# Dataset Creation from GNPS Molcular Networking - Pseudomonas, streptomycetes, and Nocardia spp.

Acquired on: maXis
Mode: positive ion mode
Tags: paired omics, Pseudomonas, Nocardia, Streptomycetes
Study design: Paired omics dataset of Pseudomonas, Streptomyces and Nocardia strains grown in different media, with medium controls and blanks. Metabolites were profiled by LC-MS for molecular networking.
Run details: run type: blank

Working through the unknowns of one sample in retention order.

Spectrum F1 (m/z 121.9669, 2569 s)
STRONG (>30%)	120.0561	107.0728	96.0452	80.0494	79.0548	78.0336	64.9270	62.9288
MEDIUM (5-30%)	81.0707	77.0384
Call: Unassigned.

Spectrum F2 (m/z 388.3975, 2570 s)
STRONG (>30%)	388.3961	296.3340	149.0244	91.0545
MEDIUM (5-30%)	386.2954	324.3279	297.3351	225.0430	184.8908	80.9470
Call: Low-mass fragments fit 91.0545 C7H7+. Often a marker: 91.0545 (benzyl or tropylium); isomers are possible.

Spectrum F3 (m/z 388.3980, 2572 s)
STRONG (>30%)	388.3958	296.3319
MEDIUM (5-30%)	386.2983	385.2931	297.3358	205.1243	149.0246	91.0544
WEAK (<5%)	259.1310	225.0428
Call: Low-mass fragments fit 91.0544 C7H7+. Often a marker: 91.0544 (benzyl or tropylium); isomers are possible.
